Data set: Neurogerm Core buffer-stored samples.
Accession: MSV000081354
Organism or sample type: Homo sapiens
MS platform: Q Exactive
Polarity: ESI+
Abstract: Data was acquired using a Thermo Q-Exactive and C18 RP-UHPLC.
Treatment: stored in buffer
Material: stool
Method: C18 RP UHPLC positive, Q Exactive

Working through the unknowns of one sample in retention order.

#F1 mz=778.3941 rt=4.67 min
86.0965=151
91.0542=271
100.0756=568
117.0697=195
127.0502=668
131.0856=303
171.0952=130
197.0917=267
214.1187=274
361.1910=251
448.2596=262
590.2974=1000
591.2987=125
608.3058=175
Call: Small ions: 131.0856 C10H11+, 127.0502 C5H7N2O2+, 117.0697 C9H9+, 100.0756 C5H10NO+, 91.0542 C7H7+, 86.0965 C5H12N+. Commonly read as 91.0542 (benzyl or tropylium), 86.0965 (leucine or isoleucine immonium), though other structures fit. No formula scored well. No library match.

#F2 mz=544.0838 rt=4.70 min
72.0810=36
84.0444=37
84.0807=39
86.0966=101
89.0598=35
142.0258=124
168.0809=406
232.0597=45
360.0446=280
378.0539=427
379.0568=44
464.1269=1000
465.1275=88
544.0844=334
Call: Neutral losses: SO3 to 464.1269. Small ions: 86.0966 C5H12N+. No formula scored well. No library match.

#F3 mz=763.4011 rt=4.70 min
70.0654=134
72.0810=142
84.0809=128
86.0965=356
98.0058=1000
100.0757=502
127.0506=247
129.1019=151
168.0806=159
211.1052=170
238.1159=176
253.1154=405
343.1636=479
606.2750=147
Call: Small ions: 127.0506 C5H7N2O2+, 100.0757 C5H10NO+, 86.0965 C5H12N+, 84.0809 C5H10N+, 72.0810 C4H10N+, 70.0654 C4H8N+. Commonly read as 86.0965 (leucine or isoleucine immonium), though other structures fit. No formula scored well. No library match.

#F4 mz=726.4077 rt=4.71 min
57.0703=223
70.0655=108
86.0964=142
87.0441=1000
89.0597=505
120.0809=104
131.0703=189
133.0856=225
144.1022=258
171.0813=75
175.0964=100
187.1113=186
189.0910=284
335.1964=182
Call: Small ions: 144.1022 C7H14NO2+, 131.0703 C6H11O3+, 120.0809 C8H10N+, 89.0597 C4H9O2+, 87.0441 C4H7O2+, 86.0964 C5H12N+, 70.0655 C4H8N+, 57.0703 C4H9+. Commonly read as 89.0597 (polyethylene glycol unit), though other structures fit. No formula scored well. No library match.

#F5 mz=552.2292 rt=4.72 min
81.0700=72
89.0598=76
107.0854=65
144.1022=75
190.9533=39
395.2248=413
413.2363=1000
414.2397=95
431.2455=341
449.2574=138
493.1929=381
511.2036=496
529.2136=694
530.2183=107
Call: Small ions: 144.1022 C7H14NO2+, 107.0854 C8H11+, 89.0598 C4H9O2+, 81.0700 C6H9+. No formula scored well. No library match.

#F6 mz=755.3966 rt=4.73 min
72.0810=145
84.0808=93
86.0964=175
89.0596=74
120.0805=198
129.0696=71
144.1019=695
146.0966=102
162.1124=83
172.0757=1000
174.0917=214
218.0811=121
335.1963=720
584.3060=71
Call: Small ions: 162.1124 C7H16NO3+, 146.0966 C10H12N+, 144.1019 C7H14NO2+, 129.0696 C10H9+, 120.0805 C8H10N+, 89.0596 C4H9O2+, 86.0964 C5H12N+, 84.0808 C5H10N+, 72.0810 C4H10N+. Commonly read as 120.0805 (phenylalanine immonium), 86.0964 (leucine or isoleucine immonium), though other structures fit. Candidate ion formulas, none certain: C37H59N2O14+ (97% of fragment height). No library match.

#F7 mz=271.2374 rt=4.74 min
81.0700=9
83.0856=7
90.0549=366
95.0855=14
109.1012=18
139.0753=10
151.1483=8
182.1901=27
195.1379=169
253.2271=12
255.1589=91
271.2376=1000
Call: Candidate ion formulas, none certain: C15H31N2O2+ (70% of fragment height). Top candidate: [M+H]+ of C15H30N2O2. Assuming C15H31N2O2+: peaks explained: 182.1901 C12H24N+, 109.1012 C8H13+, 90.0549 C3H8NO2+. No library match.

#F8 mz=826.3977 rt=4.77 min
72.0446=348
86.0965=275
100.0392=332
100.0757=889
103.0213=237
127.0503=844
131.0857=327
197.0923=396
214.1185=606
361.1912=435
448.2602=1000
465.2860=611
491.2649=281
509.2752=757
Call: Small ions: 131.0857 C10H11+, 127.0503 C5H7N2O2+, 100.0757 C5H10NO+, 100.0392 C4H6NO2+, 86.0965 C5H12N+, 72.0446 C3H6NO+. Commonly read as 86.0965 (leucine or isoleucine immonium), though other structures fit. No formula scored well. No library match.

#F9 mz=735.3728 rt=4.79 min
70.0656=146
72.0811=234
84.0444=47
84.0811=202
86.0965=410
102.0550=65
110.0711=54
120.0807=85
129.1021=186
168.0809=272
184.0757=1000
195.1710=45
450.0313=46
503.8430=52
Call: Small ions: 129.1021 C6H13N2O+, 120.0807 C8H10N+, 110.0711 C5H8N3+, 102.0550 C4H8NO2+, 86.0965 C5H12N+, 84.0811 C5H10N+, 72.0811 C4H10N+, 70.0656 C4H8N+. Commonly read as 84.0811 (lysine or pipecolate immonium), though other structures fit. No formula scored well. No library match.

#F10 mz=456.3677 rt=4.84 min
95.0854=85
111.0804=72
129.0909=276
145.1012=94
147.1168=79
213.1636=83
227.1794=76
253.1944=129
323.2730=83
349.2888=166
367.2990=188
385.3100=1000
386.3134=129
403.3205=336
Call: [M+NH4]+ of C26H46O5; a weak lead is CC(O)C(O)CCC(C)C1CCC2C3C(O)CC4CC(O)CCC4(C)C3CC(O)C12C or something close to it. Likely class: Steroids and steroid derivatives. Estimated probability 0.52.
Fragment ions: 95.0854 C7H11+ | 111.0804 C7H11O+ | 129.0909 C7H13O2+ | 145.1012 C11H13+ | 147.1168 C11H15+ | 213.1636 C16H21+ | 227.1794 C17H23+ | 323.2730 C24H35+ | 367.2990 C26H39O+ (loss of H11NO4) | 385.3100 C26H41O2+ (loss of H9NO3) | 403.3205 C26H43O3+ (loss of 2 H2O + NH3)
Candidates for C26H46O5 [M+NH4]+, with the chance of each: 22% CC(O)C(O)CCC(C)C1CCC2C3C(O)CC4CC(O)CCC4(C)C3CC(O)C12C | 13% CC(CCC(O)CCO)C1CCC2C3C(O)CC4CC(O)CCC4(C)C3CC(O)C12C | 65% not listed

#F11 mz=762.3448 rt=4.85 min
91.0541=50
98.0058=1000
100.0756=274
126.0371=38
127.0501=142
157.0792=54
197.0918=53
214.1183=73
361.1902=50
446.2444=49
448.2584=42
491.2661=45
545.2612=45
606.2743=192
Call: Ion C39H52N7O5S2+, likely [M+H]+ of C39H51N7O5S2; structure open. Likely class: Carboxylic acids and derivatives. Estimated probability 0.99.
Fragment ions: 91.0541 C7H7+ | 98.0058 C4H4NS+ | 100.0756 C5H10NO+ | 127.0501 C5H7N2O2+ | 157.0792 C7H13N2S+ | 197.0918 C9H13N2O3+ | 214.1183 C9H16N3O3+
Candidates for C39H51N7O5S2 [M+H]+, with the chance of each: 7% CCc1nc(CN(C)C(=O)NC(CCN2CCOCC2)C(=O)NC(CCC(Cc2ccccc2)NC(=O)OCc2cncs2)Cc2ccccc2)cs1 (in silico) | 5% CC(C)c1nc(CNC(=O)NC(CCN2CCOCC2)C(=O)NC(CCC(Cc2ccccc2)NC(=O)OCc2cncs2)Cc2ccccc2)cs1 (in silico) | 88% not listed

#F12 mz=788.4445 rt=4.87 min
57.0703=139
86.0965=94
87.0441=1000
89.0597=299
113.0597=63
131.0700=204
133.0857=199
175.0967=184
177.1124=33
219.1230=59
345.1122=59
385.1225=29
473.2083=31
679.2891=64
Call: Small ions: 133.0857 C6H13O3+, 113.0597 C6H9O2+, 89.0597 C4H9O2+, 87.0441 C4H7O2+, 86.0965 C5H12N+, 57.0703 C4H9+. Commonly read as 133.0857 (polyethylene glycol unit), 89.0597 (polyethylene glycol unit), though other structures fit. No formula scored well. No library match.

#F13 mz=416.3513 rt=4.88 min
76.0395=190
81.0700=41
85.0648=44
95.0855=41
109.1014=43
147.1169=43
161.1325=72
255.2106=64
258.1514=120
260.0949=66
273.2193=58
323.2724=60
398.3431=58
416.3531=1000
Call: Tentatively Tomatidine, CC1CCC2(NC1)OC1CC3C4CCC5CC(O)CCC5(C)C4CCC3(C)C1C2C (C27H45NO2, [M+H]+). Likely class: Steroids and steroid derivatives. Estimated probability 0.56.
Fragment ions: 76.0395 C2H6NO2+ | 81.0700 C6H9+ | 85.0648 C5H9O+ | 95.0855 C7H11+ | 109.1014 C8H13+ | 147.1169 C11H15+ | 161.1325 C12H17+ | 255.2106 C19H27+ | 323.2724 C24H35+ (loss of C3H11NO2) | 398.3431 C27H44NO+ (loss of H2O) | 416.3531 C27H46NO2+ precursor
Candidates for C27H45NO2 [M+H]+, with the chance of each: 56% Tomatidine, CC1CCC2(NC1)OC1CC3C4CCC5CC(O)CCC5(C)C4CCC3(C)C1C2C | 6% C=C(CN)CCC1OC2CC3C4CCC5CC(O)CCC5(C)C4CCC3(C)C2C1C | 3% CC1=C(CCC(C)CN)OC2CC3C4CCC5CC(O)CCC5(C)C4CCC3(C)C12 | 35% not listed

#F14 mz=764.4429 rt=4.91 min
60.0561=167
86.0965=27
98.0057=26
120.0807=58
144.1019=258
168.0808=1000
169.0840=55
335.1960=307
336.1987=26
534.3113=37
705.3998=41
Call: Small ions: 144.1019 C7H14NO2+, 120.0807 C8H10N+. No formula scored well. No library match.

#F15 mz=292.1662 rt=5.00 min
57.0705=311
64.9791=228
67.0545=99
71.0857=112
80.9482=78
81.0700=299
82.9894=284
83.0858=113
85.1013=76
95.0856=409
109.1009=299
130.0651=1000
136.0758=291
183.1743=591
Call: Small ions: 136.0758 C8H10NO+, 130.0651 C9H8N+, 109.1009 C8H13+, 95.0856 C7H11+, 85.1013 C6H13+, 83.0858 C6H11+, 81.0700 C6H9+, 71.0857 C5H11+, 67.0545 C5H7+, 57.0705 C4H9+. Commonly read as 136.0758 (tyrosine immonium), 130.0651 (indole methylene), though other structures fit. Candidate ion formulas, none certain: C13H27NO4P+ (88% of fragment height). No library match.
